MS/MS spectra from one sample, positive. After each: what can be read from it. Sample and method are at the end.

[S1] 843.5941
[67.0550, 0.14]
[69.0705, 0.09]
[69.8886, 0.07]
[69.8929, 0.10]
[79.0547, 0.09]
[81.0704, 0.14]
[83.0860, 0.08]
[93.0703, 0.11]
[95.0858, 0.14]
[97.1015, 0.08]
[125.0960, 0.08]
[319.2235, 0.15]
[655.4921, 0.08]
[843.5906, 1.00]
Small ions: 95.0858 C7H11+, 93.0703 C7H9+, 81.0704 C6H9+. No formula scored well. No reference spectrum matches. RT 9.6 min.

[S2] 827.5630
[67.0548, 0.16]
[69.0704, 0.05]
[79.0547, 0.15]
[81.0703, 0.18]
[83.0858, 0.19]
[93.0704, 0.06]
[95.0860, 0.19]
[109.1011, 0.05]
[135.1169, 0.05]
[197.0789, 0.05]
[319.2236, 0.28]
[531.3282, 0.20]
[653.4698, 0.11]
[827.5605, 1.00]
Small ions: 95.0860 C7H11+, 83.0858 C6H11+, 81.0703 C6H9+. No formula scored well. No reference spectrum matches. RT 9.6 min.

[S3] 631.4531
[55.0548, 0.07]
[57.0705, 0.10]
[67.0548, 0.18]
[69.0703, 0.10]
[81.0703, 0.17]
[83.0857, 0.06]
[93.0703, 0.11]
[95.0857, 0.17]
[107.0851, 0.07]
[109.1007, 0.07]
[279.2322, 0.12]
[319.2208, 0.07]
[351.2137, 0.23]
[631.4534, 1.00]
Small ions: 95.0857 C7H11+, 81.0703 C6H9+, 67.0548 C5H7+. No formula scored well. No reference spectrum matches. RT 9.5 min.

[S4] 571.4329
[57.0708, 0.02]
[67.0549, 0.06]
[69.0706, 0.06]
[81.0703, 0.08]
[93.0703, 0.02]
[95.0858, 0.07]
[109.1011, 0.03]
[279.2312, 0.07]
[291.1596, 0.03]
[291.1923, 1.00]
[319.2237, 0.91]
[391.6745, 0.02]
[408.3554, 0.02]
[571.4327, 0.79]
Small ions: 95.0858 C7H11+, 81.0703 C6H9+, 67.0549 C5H7+. No formula scored well. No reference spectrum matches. RT 9.5 min.

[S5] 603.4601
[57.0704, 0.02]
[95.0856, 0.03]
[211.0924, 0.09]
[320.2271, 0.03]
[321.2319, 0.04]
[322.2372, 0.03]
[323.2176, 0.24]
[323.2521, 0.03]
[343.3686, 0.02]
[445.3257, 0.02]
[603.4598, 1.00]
Small ions: 95.0856 C7H11+, 57.0704 C4H9+. No formula scored well. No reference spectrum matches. RT 10.0 min.

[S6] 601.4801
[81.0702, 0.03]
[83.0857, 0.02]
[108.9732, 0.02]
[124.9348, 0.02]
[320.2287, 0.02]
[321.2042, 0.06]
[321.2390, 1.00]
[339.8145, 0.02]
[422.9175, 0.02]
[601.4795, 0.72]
Composition C36H66NaO5+; not identified further. This ion alone may not settle the call. RT 9.7 min.

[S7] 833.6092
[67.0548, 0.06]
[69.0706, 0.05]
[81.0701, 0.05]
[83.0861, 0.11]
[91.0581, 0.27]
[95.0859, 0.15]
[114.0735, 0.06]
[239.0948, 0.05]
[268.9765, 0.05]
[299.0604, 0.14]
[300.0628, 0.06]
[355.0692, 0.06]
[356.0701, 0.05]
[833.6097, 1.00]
Small ions: 95.0859 C7H11+, 83.0861 C6H11+, 67.0548 C5H7+. No formula scored well. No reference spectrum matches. RT 10.0 min.

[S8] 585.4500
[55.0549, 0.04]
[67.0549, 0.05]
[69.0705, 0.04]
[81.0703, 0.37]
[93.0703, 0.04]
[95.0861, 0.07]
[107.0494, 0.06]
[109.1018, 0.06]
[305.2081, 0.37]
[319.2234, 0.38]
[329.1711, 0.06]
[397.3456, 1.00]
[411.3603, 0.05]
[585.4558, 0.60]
Ion formula probably C37H61O5+. This spectrum alone may not be enough to confirm it. RT 9.8 min.

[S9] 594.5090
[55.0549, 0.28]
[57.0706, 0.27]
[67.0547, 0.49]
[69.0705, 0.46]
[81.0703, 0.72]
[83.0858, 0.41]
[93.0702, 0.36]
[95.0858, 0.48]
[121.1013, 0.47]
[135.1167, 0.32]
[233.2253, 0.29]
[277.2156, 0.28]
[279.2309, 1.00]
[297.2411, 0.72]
Peaks explained: 121.1013 C9H13+, 95.0858 C7H11+, 81.0703 C6H9+, 67.0547 C5H7+. Ion C36H68NO5+, likely [M+NH4]+ of C36H64O5; structure open. Likely class: Fatty Acyls. RT 10.0 min.

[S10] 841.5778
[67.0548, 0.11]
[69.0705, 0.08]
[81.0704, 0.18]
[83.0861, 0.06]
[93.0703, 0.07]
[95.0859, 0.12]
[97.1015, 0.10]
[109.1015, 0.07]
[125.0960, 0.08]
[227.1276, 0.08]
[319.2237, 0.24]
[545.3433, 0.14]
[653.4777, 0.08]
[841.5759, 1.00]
Small ions: 95.0859 C7H11+, 81.0704 C6H9+, 67.0548 C5H7+. No formula scored well. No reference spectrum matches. RT 9.6 min.

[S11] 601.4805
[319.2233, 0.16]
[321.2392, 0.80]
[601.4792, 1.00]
Ion formula probably C36H66NaO5+. RT 10.1 min.

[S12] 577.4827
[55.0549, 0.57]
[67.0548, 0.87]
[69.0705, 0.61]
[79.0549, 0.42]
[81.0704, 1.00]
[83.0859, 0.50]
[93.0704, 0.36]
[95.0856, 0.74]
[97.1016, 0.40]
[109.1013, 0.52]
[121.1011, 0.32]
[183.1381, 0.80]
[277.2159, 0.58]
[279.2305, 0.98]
Ion formula probably C36H65O5+. This spectrum alone may not be enough to confirm it. RT 9.9 min.

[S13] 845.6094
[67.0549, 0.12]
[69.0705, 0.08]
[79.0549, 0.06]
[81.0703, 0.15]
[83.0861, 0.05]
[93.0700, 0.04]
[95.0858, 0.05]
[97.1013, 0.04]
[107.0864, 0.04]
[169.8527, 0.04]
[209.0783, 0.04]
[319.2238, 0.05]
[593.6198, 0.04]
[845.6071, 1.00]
Small ions: 81.0703 C6H9+, 69.0705 C5H9+, 67.0549 C5H7+. No formula scored well. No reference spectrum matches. RT 10.1 min.

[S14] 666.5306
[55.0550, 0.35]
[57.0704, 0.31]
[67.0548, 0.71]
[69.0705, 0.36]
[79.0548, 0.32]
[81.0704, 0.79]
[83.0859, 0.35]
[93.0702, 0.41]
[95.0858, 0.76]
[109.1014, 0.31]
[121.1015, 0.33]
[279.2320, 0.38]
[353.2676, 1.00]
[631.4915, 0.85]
Fragment formulas: 95.0858 C7H11+, 93.0702 C7H9+, 81.0704 C6H9+, 67.0548 C5H7+. Ion formula probably C39H72NO7+. RT 9.5 min.

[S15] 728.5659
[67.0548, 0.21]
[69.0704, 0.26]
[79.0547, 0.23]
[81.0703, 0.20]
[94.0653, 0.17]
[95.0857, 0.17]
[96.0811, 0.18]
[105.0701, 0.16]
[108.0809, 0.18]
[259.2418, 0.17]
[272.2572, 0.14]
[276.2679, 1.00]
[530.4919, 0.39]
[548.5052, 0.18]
Neutral losses: C6H12O6 to 548.5052. Assigned ions: 79.0547 C6H7+, 69.0704 C5H9+, 67.0548 C5H7+. Composition C41H78NO9+; not identified further. RT 9.5 min.

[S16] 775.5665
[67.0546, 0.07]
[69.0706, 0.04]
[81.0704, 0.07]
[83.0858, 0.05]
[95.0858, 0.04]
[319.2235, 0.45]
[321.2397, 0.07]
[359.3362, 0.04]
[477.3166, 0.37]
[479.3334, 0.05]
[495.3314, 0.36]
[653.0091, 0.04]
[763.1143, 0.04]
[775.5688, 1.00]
Small ions: 83.0858 C6H11+, 81.0704 C6H9+, 67.0546 C5H7+. No formula scored well. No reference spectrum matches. RT 9.5 min.

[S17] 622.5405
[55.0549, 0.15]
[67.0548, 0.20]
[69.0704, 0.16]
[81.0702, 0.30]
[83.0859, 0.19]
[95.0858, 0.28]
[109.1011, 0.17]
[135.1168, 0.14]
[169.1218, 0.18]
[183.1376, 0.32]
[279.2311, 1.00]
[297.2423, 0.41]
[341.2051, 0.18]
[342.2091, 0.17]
Small ions: 95.0858 C7H11+, 81.0702 C6H9+, 67.0548 C5H7+. No formula scored well. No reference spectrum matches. RT 9.9 min.

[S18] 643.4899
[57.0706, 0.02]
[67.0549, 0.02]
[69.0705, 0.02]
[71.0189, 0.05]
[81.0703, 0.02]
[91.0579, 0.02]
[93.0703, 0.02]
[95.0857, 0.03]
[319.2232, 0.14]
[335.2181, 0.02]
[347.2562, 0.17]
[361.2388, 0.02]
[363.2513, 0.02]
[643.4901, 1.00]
Assigned ions: 363.2513 C20H36NaO4+, 347.2562 C20H36NaO3+, 95.0857 C7H11+, 93.0703 C7H9+, 67.0549 C5H7+, 57.0706 C4H9+. Ion formula probably C38H68NaO6+. RT 9.7 min.

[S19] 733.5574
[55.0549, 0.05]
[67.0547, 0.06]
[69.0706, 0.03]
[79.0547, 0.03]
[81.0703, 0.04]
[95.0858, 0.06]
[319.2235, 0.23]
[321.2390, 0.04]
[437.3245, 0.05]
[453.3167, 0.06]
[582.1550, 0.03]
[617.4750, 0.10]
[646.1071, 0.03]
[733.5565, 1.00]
Small ions: 95.0858 C7H11+, 67.0547 C5H7+, 55.0549 C4H7+. No formula scored well. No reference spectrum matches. RT 9.8 min.

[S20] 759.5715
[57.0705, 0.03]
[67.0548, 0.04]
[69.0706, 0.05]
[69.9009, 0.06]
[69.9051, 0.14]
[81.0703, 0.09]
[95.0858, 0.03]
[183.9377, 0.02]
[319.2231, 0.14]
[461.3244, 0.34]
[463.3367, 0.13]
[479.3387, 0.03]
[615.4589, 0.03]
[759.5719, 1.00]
Small ions: 81.0703 C6H9+, 69.0706 C5H9+, 67.0548 C5H7+. No formula scored well. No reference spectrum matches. RT 9.7 min.

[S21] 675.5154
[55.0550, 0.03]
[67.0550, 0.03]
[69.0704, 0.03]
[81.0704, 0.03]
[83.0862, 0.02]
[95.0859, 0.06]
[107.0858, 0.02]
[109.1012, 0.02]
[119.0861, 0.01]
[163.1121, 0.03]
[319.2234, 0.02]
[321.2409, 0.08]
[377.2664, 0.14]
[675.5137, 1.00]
Small ions: 163.1121 C11H15O+, 95.0859 C7H11+, 81.0704 C6H9+. No formula scored well. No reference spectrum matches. RT 9.6 min.

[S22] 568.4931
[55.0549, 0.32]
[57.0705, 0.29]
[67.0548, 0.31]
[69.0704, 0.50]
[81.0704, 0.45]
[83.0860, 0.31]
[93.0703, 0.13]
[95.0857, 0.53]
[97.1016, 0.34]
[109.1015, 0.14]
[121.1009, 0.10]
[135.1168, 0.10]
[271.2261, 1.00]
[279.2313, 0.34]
Fragments: 95.0857 C7H11+, 69.0704 C5H9+. Ion formula probably C34H66NO5+. RT 9.7 min.

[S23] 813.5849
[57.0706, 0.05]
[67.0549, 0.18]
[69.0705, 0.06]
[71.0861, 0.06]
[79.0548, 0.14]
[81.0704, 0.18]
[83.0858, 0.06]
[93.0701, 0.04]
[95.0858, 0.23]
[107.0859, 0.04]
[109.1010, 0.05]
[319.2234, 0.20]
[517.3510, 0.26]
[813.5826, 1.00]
Small ions: 95.0858 C7H11+, 81.0704 C6H9+, 67.0549 C5H7+. No formula scored well. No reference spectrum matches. RT 9.8 min.

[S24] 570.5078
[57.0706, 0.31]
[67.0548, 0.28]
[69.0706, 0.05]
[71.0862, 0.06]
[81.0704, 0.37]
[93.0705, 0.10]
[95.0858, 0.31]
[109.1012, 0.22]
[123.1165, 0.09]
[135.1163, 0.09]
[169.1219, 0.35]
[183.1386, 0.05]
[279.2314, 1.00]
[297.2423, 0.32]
Main product ions: 297.2423 C18H33O3+, 279.2314 C18H31O2+, 169.1219 C10H17O2+, 95.0858 C7H11+, 81.0704 C6H9+, 57.0706 C4H9+. Ion formula probably C34H68NO5+. RT 10.2 min.

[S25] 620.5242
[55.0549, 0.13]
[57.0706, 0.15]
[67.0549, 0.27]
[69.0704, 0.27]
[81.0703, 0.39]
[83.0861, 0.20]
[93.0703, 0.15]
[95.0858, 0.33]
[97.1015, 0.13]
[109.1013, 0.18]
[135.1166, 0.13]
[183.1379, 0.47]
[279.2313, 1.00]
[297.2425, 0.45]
Assigned ions: 297.2425 C18H33O3+, 183.1379 C11H19O2+, 95.0858 C7H11+, 81.0703 C6H9+, 69.0704 C5H9+, 67.0549 C5H7+. Composition C38H70NO5+; not identified further. RT 9.9 min.

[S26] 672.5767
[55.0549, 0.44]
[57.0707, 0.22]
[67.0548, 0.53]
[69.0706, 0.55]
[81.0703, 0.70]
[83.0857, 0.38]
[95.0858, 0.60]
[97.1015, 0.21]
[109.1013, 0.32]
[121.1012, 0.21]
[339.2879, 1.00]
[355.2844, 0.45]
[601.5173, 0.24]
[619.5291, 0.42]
Assigned ions: 95.0858 C7H11+, 81.0703 C6H9+, 69.0706 C5H9+, 67.0548 C5H7+. Composition C39H78NO7+; not identified further. Likely class: Glycerolipids. RT 9.9 min.

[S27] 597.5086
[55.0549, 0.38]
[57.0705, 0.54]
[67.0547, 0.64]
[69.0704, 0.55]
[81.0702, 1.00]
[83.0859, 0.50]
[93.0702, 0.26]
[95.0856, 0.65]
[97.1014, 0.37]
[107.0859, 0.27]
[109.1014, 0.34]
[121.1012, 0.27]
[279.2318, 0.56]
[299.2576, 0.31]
Main product ions: 279.2318 C18H31O2+, 95.0856 C7H11+, 81.0702 C6H9+, 67.0547 C5H7+. Ion formula probably C36H69O6+. RT 9.6 min.

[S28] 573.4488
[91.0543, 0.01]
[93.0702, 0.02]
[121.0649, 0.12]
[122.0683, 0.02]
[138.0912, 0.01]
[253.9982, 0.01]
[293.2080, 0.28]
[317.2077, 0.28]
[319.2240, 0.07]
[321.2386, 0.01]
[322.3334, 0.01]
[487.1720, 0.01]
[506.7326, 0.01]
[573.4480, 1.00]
Small ions: 121.0649 C8H9O+, 93.0702 C7H9+. Tentative formulas, best first: C31H61N2O7+ (score 0.14, explains 84%). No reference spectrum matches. RT 9.9 min.

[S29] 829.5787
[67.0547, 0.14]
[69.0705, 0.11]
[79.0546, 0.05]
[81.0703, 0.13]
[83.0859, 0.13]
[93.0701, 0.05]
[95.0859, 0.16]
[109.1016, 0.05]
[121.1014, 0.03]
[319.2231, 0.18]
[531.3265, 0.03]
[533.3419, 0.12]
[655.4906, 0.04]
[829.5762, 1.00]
Small ions: 95.0859 C7H11+, 81.0703 C6H9+, 67.0547 C5H7+. No formula scored well. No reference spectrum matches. RT 9.5 min.

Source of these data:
Mass spectrometer: Q Exactive Plus
Study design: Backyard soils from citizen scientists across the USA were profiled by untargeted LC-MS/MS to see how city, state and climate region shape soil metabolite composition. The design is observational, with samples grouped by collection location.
This injection: state: CA; material: backyard soil; extract: methanol/dichloromethane/ethyl acetate/acetonitrile 1:1:1:1; method: C18 reverse phase, positive mode, Q Exactive Plus; setting: city: Ladera Ranch
Title: Universtiy of Oklahoma USA soils 2019
Keywords: soil, citizen science
Repository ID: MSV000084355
